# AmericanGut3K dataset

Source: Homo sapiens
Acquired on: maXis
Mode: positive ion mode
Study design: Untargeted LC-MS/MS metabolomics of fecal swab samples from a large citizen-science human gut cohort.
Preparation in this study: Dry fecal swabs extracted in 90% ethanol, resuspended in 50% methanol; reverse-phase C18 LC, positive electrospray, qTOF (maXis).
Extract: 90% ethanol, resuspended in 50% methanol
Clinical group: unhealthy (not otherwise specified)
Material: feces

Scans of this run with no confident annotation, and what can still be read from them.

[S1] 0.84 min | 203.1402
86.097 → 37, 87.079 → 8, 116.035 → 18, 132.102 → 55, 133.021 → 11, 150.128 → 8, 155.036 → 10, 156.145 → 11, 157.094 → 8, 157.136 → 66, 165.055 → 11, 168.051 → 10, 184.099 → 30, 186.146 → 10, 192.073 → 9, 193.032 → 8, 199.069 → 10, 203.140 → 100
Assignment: C9H19N2O3+; most likely C9H18N2O3 as [M+H]+. No structure assigned.

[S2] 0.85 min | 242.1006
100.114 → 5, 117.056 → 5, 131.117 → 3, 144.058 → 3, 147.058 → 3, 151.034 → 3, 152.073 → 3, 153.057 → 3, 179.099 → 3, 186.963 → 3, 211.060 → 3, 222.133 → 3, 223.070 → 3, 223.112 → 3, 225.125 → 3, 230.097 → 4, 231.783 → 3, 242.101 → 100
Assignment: Composition C9H17NNaO5+; not identified further. This scan alone may not settle the call.

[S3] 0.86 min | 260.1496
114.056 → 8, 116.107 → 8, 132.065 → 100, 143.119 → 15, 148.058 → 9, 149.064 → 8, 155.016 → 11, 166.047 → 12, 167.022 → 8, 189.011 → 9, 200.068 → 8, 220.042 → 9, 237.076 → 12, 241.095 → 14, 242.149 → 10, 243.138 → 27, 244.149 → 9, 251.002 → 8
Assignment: Fragments with one fitting formula: 114.056 C5H8NO2+.

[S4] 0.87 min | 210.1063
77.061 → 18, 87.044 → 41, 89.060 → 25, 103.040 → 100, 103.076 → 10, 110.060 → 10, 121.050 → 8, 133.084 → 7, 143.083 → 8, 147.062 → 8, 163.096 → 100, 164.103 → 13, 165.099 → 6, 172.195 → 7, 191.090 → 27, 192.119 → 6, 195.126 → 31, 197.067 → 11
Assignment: Unassigned.

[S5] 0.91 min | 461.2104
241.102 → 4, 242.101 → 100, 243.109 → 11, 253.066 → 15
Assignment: Composition C18H34N2NaO10+; not identified further. This scan alone may not settle the call.
Assigned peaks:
  242.101 C9H17NNaO5+
  243.109 C8H19O8+
  253.066 C5H14N2NaO8+

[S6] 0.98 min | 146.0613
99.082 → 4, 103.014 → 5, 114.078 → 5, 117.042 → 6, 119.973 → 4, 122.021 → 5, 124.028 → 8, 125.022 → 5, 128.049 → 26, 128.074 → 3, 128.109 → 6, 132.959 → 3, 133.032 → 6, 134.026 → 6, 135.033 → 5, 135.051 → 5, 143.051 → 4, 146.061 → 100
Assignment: Best ion formula, uncertain: C9H8NO+. This scan alone may not settle the call.

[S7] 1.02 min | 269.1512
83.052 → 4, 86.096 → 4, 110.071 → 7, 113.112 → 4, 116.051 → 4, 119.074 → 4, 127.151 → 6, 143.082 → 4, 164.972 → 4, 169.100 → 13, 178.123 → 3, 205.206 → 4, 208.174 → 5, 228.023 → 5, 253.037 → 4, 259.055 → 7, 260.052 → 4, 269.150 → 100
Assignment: Fragments with one fitting formula: 143.082 C6H11N2O2+, 110.071 C5H8N3+, 86.096 C5H12N+. Possible markers: 110.071 (histidine immonium), 86.096 (leucine or isoleucine immonium).

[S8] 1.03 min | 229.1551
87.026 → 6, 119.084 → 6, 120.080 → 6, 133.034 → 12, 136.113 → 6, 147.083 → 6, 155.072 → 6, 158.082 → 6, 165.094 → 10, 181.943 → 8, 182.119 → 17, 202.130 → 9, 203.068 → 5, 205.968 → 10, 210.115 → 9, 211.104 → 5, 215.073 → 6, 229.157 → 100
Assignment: Best ion formula, uncertain: C11H21N2O3+. This scan alone may not settle the call.

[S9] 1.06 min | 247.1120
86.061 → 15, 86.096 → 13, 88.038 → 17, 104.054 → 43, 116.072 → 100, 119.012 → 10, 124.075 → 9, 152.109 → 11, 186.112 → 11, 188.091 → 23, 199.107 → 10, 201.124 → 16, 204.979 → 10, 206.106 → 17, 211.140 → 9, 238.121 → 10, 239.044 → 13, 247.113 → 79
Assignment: Tentatively Methionylproline, CSCCC(N)C(=O)N1CCCC1C(=O)O or a related isomer (C10H18N2O3S, [M+H]+). Likely class: Carboxylic acids and derivatives. This scan alone may not settle the call.
Assigned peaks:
  86.061 C4H8NO+
  86.096 C5H12N+
  104.054 C4H10NS+
  116.072 C5H10NO2+
  201.124 C9H17N2O3+
  247.113 C10H19N2O3S+ precursor
Ranked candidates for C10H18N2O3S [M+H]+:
  64% Methionylproline, CSCCC(N)C(=O)N1CCCC1C(=O)O
  36% other

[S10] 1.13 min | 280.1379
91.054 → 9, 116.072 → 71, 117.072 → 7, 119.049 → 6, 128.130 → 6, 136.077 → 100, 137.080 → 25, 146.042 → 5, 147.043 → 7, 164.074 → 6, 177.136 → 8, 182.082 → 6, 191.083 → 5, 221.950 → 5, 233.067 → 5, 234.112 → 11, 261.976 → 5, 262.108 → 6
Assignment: Best ion formula, uncertain: C11H22NO7+. This scan alone may not settle the call.
Assigned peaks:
  91.054 C7H7+
  116.072 C5H10NO2+
  136.077 C8H10NO+
  182.082 C9H12NO3+

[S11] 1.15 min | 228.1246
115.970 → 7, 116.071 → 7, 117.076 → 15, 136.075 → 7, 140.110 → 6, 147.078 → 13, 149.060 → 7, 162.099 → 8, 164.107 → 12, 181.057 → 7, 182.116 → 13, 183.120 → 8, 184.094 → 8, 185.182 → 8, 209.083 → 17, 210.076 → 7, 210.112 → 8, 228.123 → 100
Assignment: Best ion formula, uncertain: C11H18NO4+. This scan alone may not settle the call.

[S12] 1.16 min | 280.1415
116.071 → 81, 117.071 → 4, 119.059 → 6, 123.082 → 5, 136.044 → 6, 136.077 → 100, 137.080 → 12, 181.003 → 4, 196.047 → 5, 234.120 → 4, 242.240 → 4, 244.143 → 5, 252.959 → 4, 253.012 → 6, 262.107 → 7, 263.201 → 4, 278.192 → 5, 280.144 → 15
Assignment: Best ion formula, uncertain: C11H22NO7+. This scan alone may not settle the call.
Assigned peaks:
  116.071 C5H10NO2+
  117.071 C9H9+
  123.082 C8H11O+
  136.077 C8H10NO+
  196.047 C5H10NO7+

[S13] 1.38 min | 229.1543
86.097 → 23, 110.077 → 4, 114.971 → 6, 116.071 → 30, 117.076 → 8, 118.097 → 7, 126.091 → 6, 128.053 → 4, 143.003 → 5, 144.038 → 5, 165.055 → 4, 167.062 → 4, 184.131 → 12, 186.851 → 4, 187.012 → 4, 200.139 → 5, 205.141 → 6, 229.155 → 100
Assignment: C11H21N2O3+; most likely C11H20N2O3 as [M+H]+. No structure assigned.

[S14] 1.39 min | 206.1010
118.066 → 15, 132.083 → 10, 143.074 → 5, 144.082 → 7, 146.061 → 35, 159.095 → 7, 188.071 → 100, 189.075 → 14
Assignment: Fragments with one fitting formula: 144.082 C10H10N+, 118.066 C8H8N+.

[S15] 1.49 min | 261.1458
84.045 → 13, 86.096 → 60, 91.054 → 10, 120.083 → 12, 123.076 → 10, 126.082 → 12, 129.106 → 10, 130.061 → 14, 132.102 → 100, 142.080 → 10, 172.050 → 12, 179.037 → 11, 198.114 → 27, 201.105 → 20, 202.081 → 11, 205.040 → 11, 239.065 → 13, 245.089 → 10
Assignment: Fragments with one fitting formula: 86.096 C5H12N+, 84.045 C4H6NO+. Possible markers: 86.096 (leucine or isoleucine immonium). Tentative formulas, best first: C11H21N2O5+ (score 0.09, explains 40%). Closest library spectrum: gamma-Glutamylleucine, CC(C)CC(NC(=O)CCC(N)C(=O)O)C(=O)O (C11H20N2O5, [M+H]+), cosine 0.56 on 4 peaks; too weak to name it.

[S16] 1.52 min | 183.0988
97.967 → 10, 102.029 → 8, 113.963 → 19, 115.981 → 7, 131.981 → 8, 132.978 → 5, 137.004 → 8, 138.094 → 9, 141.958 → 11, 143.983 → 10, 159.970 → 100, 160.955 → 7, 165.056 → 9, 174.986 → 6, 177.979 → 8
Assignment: Likely inorganic or metal-containing ion.

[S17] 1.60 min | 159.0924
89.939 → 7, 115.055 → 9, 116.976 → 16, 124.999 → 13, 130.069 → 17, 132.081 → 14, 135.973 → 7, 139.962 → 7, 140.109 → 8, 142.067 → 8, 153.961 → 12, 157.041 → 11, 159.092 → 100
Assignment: Best ion formula, uncertain: C10H11N2+.

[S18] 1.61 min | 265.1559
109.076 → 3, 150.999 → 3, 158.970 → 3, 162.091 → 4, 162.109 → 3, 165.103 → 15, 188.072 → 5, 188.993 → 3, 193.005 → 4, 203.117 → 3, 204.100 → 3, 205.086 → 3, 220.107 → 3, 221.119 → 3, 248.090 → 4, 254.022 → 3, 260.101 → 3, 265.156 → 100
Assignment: Best ion formula, uncertain: C14H21N2O3+. This scan alone may not settle the call.

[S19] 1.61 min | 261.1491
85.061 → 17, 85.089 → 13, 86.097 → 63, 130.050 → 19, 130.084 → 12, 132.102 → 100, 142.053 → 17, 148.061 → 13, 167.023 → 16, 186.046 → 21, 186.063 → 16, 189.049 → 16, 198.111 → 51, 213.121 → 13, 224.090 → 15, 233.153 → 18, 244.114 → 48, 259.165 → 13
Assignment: Fragments with one fitting formula: 86.097 C5H12N+. Possible markers: 86.097 (leucine or isoleucine immonium).

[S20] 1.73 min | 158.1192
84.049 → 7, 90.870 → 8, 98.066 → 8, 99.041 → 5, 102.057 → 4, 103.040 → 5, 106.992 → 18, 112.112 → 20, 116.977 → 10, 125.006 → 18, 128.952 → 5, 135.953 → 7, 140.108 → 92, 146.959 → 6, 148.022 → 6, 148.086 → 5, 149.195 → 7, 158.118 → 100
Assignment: Mass differences fit H2O to 140.108. Fragments with one fitting formula: 140.108 C8H14NO+.

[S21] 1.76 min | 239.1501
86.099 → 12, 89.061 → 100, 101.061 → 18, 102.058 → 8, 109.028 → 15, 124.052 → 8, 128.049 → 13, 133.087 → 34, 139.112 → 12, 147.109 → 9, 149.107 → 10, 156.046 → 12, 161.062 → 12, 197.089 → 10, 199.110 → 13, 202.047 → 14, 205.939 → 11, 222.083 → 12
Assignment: Tentatively pentaethylene glycol, OCCOCCOCCOCCOCCO or a related isomer (C10H22O6, [M+H]+).
Assigned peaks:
  89.061 C4H9O2+
  101.061 C5H9O2+
  109.028 C6H5O2+
  133.087 C6H13O3+
  139.112 C9H15O+
Ranked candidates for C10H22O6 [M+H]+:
  43% pentaethylene glycol, OCCOCCOCCOCCOCCO
  3% 4-[2-[2-(2-hydroxyethoxy)ethoxy]ethoxy]butane-1,3-diol, OCCOCCOCCOCC(O)CCO
  54% other

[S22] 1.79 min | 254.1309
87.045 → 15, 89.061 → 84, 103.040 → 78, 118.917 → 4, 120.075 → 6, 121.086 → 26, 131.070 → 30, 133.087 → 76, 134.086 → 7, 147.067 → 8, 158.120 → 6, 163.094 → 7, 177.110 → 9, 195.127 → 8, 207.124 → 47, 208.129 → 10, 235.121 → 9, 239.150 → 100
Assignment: Unknown.

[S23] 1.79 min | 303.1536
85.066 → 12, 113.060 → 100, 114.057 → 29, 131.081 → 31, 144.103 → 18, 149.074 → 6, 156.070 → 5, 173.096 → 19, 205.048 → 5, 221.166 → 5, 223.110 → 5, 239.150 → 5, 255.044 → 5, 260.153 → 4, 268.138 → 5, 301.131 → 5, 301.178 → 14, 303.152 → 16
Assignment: Fragments with one fitting formula: 144.103 C7H14NO2+, 85.066 C5H9O+.

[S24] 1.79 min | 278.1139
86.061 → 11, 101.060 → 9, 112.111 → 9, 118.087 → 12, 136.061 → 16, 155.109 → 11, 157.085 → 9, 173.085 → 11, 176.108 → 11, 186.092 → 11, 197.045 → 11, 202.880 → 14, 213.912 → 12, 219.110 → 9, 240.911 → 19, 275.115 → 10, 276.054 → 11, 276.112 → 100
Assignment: Fragments with one fitting formula: 118.087 C5H12NO2+, 86.061 C4H8NO+.

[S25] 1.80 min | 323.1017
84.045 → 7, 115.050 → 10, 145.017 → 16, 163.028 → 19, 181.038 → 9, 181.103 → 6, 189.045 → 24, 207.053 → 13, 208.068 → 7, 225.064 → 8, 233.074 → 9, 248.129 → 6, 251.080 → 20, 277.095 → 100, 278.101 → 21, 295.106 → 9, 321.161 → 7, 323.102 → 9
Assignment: Best ion formula, uncertain: C18H15N2O4+. This scan alone may not settle the call.
